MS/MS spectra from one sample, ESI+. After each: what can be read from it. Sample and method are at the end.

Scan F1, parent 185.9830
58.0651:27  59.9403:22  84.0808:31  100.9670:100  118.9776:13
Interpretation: Reads as inorganic or metal-containing ion. A better scan would help confirm this. Eluted at 704 s. CE 50.

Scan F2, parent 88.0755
42.9789:8  43.0178:22(C2H3O+ (loss of C2H7N))  70.0650:51(C4H8N+ (loss of H2O))  76.9951:8  88.0756:100(precursor)
Interpretation: Likely formula C4H9NO ([M+H]+, ion C4H10NO+). Eluted at 700 s. CE 50.
Possible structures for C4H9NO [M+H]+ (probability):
- 3-aminobut-3-en-2-ol, C=C(N)C(C)O, p=0.13
- 2-(1-Aziridinyl)ethanol, OCCN1CC1, p=0.06
- (1-methylaziridin-2-yl)methanol, CN1CC1CO, p=0.04
- other, p=0.77

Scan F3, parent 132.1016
44.0494:7(C2H6N+ (loss of C4H8O2))  69.0699:11(C5H9+ (loss of CH5NO2))  86.0963:100(C5H12N+ (loss of CH2O2))
Interpretation: [M+H]+ of C6H13NO2; probably Leucine, CC(C)CC(N)C(=O)O or a near isomer. Likely class: Carboxylic acids and derivatives. Eluted at 705 s. CE 50.
Possible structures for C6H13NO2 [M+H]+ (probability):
- Leucine, CC(C)CC(N)C(=O)O, p=0.82
- other, p=0.18

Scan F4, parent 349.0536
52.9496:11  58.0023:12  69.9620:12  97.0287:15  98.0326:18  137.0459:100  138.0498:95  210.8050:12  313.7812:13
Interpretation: [M+H]+ of C10H13N4O8P; a weak lead is Inosine-5'-monophosphate, O=c1nc[nH]c2c1ncn2C1OC(COP(=O)(O)O)C(O)C1O or something close to it. Eluted at 705 s. CE 50.

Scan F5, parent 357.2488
58.0650:6(C3H8N+)  60.0806:4(C3H10N+)  70.0650:59(C4H8N+)  72.0807:20(C4H10N+)  84.0806:52(C5H10N+)  96.0806:5(C6H10N+)  113.0706:3(C5H9N2O+)  124.0756:15(C7H10NO+)  129.1021:3(C6H13N2O+)  142.0860:13(C7H12NO2+)  152.0704:4(C8H10NO2+)  168.0891:4  170.0810:3(C8H12NO3+)  179.1177:4(C10H15N2O+)  207.1127:3  229.1543:15(C11H21N2O3+)  242.1494:4(C11H20N3O3+)  298.1752:3(C14H24N3O4+ (loss of C3H9N))  357.2492:100(precursor)
Interpretation: Likely formula C17H32N4O4 ([M+H]+, ion C17H33N4O4+). The call may need more than this one scan. Eluted at 705 s. CE 50.

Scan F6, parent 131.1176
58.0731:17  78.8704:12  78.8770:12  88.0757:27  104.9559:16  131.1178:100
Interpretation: Likely formula C6H14N2O ([M+H]+, ion C6H15N2O+). Eluted at 701 s. CE 50.

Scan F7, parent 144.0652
72.0763:21  72.0806:100(C4H10N+ (loss of C2O3))  126.0546:26(C6H8NO2+ (loss of H2O))  144.0653:33(precursor)
Interpretation: Likely formula C6H9NO3 ([M+H]+, ion C6H10NO3+). The spectrum may be mixed. Eluted at 702 s. CE 50.
Possible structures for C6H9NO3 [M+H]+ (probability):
- Trimethadione, CN1C(=O)OC(C)(C)C1=O, p=0.35
- other, p=0.65

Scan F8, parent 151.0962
45.0335:100(C2H5O+)  74.9493:29  90.9181:26  133.9403:29
Interpretation: Likely formula C6H14O4 ([M+H]+, ion C6H15O4+). Eluted at 702 s. CE 50.
Possible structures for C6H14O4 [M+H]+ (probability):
- Triethylene glycol, OCCOCCOCCO, p=0.35
- 2,4-dimethoxybutane-1,3-diol, COCC(O)C(CO)OC, p=0.03
- other, p=0.62

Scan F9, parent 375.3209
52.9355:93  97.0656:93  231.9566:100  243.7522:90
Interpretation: Best ion formula, uncertain: C20H43N2O4+. A better scan would help confirm this. Much of the strong signal is not assigned to this ion. Eluted at 704 s. CE 50.

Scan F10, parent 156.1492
47.0764:50  96.0815:62(C6H10N+ (loss of C2H8N2))  113.1075:100(C6H13N2+ (loss of C2H5N))  132.0013:49
Interpretation: Likely formula C8H17N3 ([M+H]+, ion C8H18N3+). Eluted at 702 s. CE 50.
Possible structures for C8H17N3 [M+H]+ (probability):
- CC1NC2CCN(C)CC2N1, p=0.15
- 2-(2-propyl-4,5-dihydroimidazol-1-yl)ethanamine, CCCC1=NCCN1CCN, p=0.05
- 1,3,7-triazabicyclo[5.3.1]undecane, C1CNCN2CCCN(C1)C2, p=0.04
- other, p=0.76

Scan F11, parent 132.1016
44.0494:9(C2H6N+ (loss of C4H8O2))  69.0698:8(C5H9+ (loss of CH5NO2))  86.0963:100(C5H12N+ (loss of CH2O2))
Interpretation: [M+H]+ of C6H13NO2; probably Leucine, CC(C)CC(N)C(=O)O or a near isomer. Likely class: Carboxylic acids and derivatives. Eluted at 700 s. CE 50.
Possible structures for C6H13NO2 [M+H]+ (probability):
- Leucine, CC(C)CC(N)C(=O)O, p=0.82
- other, p=0.18

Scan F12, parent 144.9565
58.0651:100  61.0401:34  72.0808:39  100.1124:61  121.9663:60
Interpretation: Reads as inorganic or metal-containing ion. A better scan would help confirm this. The spectrum may be mixed. Eluted at 701 s. CE 50.

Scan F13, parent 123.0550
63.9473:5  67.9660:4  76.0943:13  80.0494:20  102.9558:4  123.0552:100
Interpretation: Likely formula C6H6N2O ([M+H]+, ion C6H7N2O+). Eluted at 703 s. CE 50.

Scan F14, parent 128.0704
55.0542:26(C4H7+ (loss of C2H3NO2))  72.0173:17  82.0650:100(C5H8N+ (loss of CH2O2))  128.0705:96(precursor)
Interpretation: Likely formula C6H9NO2 ([M+H]+, ion C6H10NO2+). Likely class: Carboxylic acids and derivatives. Eluted at 700 s. CE 50.
Possible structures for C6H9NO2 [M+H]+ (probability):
- 4-Methylene-proline, C=C1CNC(C(=O)O)C1, p=0.21
- 2,3,4,5-tetrahydropyridine-2-carboxylic acid, O=C(O)C1CCCC=N1, p=0.11
- [(2R)-4-methylidenepyrrolidin-2-yl] formate, C=C1CNC(OC=O)C1, p=0.03
- other, p=0.65

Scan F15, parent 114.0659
43.0179:9(C2H3O+ (loss of C2H5N3))  44.0494:87(C2H6N+ (loss of C2H2N2O))  48.9969:5  58.0649:4(C3H8N+ (loss of CN2O))  70.0654:5  72.0807:20  86.0599:8  86.0710:6(C3H8N3+ (loss of CO))  114.0659:100(precursor)
Interpretation: Likely Creatinine, CN1CC(=O)NC1=N (C4H7N3O, [M+H]+). Likely class: Carboxylic acids and derivatives. Eluted at 703 s. CE 50.
Possible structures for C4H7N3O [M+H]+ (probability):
- Creatinine, CN1CC(=O)NC1=N, p=0.87
- other, p=0.13

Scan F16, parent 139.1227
70.0652:9(C4H8N+ (loss of C4H7N))  92.1103:14  98.0967:10(C6H12N+ (loss of C2H3N))  111.0918:10(C6H11N2+ (loss of C2H4))  121.0393:7  139.1229:100(precursor)
Interpretation: The ion is C8H15N2+. Eluted at 701 s. CE 50.

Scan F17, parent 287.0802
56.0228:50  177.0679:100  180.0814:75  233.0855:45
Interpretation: Best ion formula, uncertain: C9H21O6P2+. A better scan would help confirm this. Eluted at 704 s. CE 50.

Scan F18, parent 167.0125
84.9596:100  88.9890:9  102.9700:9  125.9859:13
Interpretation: Reads as inorganic or metal-containing ion. Eluted at 700 s. CE 50.

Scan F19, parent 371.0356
58.0651:100(C3H8N+)  84.0807:57(C5H10N+)  119.0098:36(C5H4NaO2+)  120.9662:88  144.0237:33  157.1896:35  158.9600:35  266.8405:36  288.8593:33
Interpretation: [M+Na]+ of C10H13N4O8P; best candidate, uncertain: Inosine-5'-monophosphate, O=c1nc[nH]c2c1ncn2C1OC(COP(=O)(O)O)C(O)C1O. Likely class: Purine nucleotides. A better scan would help confirm this. The spectrum may be mixed. Eluted at 703 s. CE 50.
Possible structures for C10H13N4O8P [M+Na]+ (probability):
- Inosine-5'-monophosphate, O=c1nc[nH]c2c1ncn2C1OC(COP(=O)(O)O)C(O)C1O, p=0.68
- other, p=0.32

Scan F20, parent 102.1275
45.9980:4  46.0651:7(C2H8N+ (loss of C4H8))  58.0653:9(C3H8N+ (loss of C3H8))  74.0964:11(C4H12N+ (loss of C2H4))  102.1276:100(precursor)
Interpretation: Likely Triethylamine, CCN(CC)CC (C6H15N, [M+H]+). Likely class: Organonitrogen compounds. Eluted at 703 s. CE 50.
Possible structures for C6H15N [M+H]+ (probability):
- Triethylamine, CCN(CC)CC, p=0.71
- other, p=0.29

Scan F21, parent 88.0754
43.0178:24(C2H3O+ (loss of C2H7N))  45.9890:11  70.0649:58(C4H8N+ (loss of H2O))  88.0755:100(precursor)
Interpretation: Likely formula C4H9NO ([M+H]+, ion C4H10NO+). Eluted at 705 s. CE 50.
Possible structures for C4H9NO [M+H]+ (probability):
- 2-(1-Aziridinyl)ethanol, OCCN1CC1, p=0.14
- 3-aminobut-3-en-2-ol, C=C(N)C(C)O, p=0.04
- other, p=0.82

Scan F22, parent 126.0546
46.0176:16  108.0444:100(C6H6NO+ (loss of H2O))  126.0546:50(precursor)
Interpretation: Likely formula C6H7NO2 ([M+H]+, ion C6H8NO2+). A better scan would help confirm this. The spectrum may be mixed. Eluted at 702 s. CE 50.
Possible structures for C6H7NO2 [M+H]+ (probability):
- 4-Aminocatechol, Nc1ccc(O)c(O)c1, p=0.07
- 6-(hydroxymethyl)pyridin-3-ol, OCc1ccc(O)cn1, p=0.04
- other, p=0.89

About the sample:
Species: Homo sapiens (uninfected)
Mass spectrometer: Thermo Orbitrap Exploris 240
Material: red blood cells
Dose: 41 µM
Health: uninfected
Time: 12 h
Run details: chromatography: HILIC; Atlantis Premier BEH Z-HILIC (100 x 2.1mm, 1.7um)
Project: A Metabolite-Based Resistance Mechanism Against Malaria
